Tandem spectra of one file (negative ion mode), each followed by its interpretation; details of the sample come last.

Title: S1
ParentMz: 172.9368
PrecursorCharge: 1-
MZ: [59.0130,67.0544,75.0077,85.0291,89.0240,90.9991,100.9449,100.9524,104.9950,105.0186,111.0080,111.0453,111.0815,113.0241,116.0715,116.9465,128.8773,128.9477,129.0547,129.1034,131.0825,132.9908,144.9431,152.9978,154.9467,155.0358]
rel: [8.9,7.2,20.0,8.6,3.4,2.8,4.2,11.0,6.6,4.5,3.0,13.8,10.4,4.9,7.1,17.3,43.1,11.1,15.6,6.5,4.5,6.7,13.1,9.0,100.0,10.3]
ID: Reads as inorganic or metal-containing ion. The spectrum may be mixed. Retention time: 212 s. Energy setting: 40.

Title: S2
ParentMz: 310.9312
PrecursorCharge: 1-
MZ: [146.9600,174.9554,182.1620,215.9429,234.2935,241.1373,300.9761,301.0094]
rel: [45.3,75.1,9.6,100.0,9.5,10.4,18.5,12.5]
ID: Reads as inorganic or metal-containing ion. Retention time: 208 s. Energy setting: 40.

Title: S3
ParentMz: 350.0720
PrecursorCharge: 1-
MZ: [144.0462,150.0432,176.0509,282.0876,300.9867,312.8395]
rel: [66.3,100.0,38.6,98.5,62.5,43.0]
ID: Ion formula C11H13N5NaO7-; adduct and structure open. This ion alone may not settle the call. Retention time: 210 s. Energy setting: 40.

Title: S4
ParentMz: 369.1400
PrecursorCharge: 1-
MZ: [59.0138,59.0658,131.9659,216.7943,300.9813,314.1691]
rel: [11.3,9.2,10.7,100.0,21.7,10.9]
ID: Best ion formula, uncertain: C14H25O11-. This ion alone may not settle the call. Much of the strong signal is not assigned to this ion. The spectrum may be mixed. Retention time: 211 s. Energy setting: 40.

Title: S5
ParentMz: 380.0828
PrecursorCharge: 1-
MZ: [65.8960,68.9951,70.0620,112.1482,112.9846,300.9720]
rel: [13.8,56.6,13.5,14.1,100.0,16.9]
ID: Tentatively Adenosine, Nc1ncnc2c1ncn2C1OC(CO)C(O)C1O or a related isomer (C10H13N5O4, [M+CF3COO]-). This ion alone may not settle the call. Retention time: 212 s. Energy setting: 40.
Annotated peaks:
112.9846: C2F3O2-
68.9951: CF3-

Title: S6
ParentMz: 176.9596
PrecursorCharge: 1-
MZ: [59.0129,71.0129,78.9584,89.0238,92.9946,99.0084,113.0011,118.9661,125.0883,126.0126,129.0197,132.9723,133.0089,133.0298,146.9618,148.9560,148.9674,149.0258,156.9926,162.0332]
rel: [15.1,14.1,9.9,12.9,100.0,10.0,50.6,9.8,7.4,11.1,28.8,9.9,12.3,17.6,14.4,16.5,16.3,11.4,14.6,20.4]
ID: Unassigned. The spectrum may be mixed. Retention time: 211 s. Energy setting: 40.

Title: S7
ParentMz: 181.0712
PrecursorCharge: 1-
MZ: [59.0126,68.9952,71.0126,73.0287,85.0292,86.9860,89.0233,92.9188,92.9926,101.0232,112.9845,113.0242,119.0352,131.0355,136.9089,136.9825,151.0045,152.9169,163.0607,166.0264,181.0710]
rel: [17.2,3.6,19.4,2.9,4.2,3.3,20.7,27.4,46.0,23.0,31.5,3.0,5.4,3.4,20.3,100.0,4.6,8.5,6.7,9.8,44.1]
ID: Ion formula C6H13O6-; adduct and structure open. A better scan would help confirm this. Much of the strong signal is not assigned to this ion. The spectrum may be mixed. Retention time: 212 s. Energy setting: 40.

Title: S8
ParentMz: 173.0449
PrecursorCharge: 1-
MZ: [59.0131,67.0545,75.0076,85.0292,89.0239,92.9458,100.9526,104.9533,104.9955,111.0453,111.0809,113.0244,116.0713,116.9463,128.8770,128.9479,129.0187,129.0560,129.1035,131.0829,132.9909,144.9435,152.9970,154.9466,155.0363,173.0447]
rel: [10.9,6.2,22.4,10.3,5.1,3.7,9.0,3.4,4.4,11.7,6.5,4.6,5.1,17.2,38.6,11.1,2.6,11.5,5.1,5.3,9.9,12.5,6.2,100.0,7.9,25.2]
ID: Best ion formula, uncertain: C7H9O5-. Much of the strong signal is not assigned to this ion. The spectrum may be mixed. Retention time: 211 s. Energy setting: 40.

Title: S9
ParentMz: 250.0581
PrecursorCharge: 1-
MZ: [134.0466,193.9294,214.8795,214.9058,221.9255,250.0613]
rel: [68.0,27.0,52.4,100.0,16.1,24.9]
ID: Best ion formula, uncertain: C9H8N5O4-. A better scan would help confirm this. Much of the strong signal is not assigned to this ion. The spectrum may be mixed. Retention time: 211 s. Energy setting: 40.

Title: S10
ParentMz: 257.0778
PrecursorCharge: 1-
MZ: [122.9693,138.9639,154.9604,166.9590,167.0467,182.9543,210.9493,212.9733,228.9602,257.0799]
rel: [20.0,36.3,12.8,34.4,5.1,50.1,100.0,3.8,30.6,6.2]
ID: Reads as inorganic or metal-containing ion. The spectrum may be mixed. Retention time: 213 s. Energy setting: 40.

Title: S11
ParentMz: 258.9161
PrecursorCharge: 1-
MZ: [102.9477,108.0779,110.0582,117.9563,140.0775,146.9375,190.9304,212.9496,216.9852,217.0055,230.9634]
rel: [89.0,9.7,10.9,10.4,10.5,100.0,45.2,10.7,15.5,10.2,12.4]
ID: Reads as inorganic or metal-containing ion. Retention time: 210 s. Energy setting: 40.

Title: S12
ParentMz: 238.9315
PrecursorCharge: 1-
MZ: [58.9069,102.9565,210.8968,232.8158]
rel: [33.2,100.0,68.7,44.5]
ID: Reads as inorganic or metal-containing ion. The spectrum may be mixed. Retention time: 209 s. Energy setting: 40.

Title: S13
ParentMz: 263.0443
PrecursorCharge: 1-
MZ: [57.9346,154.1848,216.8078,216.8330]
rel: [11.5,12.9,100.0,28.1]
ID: Reads as inorganic or metal-containing ion. Retention time: 212 s. Energy setting: 40.

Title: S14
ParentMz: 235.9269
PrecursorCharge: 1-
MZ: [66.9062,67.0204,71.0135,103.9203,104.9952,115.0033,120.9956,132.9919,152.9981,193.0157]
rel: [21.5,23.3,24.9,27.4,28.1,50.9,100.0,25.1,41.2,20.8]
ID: Reads as inorganic or metal-containing ion. A better scan would help confirm this. Retention time: 208 s. Energy setting: 40.

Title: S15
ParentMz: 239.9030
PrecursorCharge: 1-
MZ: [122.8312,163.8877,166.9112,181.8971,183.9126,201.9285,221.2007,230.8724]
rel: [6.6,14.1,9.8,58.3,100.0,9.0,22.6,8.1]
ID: Reads as inorganic or metal-containing ion. Retention time: 208 s. Energy setting: 40.

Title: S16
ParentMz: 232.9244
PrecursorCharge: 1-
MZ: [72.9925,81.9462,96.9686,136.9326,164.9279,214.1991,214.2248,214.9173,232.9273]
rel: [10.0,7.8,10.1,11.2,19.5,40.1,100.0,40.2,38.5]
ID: Reads as inorganic or metal-containing ion. A better scan would help confirm this. The spectrum may be mixed. Retention time: 209 s. Energy setting: 40.

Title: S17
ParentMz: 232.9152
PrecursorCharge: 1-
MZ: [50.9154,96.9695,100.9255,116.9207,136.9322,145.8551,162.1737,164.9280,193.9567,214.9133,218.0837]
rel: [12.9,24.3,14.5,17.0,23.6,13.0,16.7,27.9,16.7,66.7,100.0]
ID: Reads as inorganic or metal-containing ion. The spectrum may be mixed. Retention time: 211 s. Energy setting: 40.

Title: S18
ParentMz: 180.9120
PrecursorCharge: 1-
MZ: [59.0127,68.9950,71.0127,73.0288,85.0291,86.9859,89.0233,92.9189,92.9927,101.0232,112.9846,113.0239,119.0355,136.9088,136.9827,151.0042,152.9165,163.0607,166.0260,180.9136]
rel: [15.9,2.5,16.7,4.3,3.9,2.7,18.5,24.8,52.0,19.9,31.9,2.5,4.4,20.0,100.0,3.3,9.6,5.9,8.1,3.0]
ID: Unassigned. The spectrum may be mixed. Retention time: 213 s. Energy setting: 40.

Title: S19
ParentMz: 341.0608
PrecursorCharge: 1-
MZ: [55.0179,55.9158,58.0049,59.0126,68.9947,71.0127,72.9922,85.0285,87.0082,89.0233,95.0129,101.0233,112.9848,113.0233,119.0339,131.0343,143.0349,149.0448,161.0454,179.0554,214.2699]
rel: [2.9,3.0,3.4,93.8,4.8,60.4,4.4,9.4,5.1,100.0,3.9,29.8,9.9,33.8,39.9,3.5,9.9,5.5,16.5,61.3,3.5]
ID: Unknown. The spectrum may be mixed. Retention time: 208 s. Energy setting: 40.

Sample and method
Source: Triticum aestivum
MS platform: Thermo Q Exactive HF-X Orbitrap
Study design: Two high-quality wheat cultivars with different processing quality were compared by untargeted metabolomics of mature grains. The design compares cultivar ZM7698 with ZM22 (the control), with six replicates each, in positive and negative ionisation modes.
Strain: Zhengmai 7698
Material: grain
Method: negative polarity, C18
Extract: 80% methanol
This injection: sample source: wheat grains
Study: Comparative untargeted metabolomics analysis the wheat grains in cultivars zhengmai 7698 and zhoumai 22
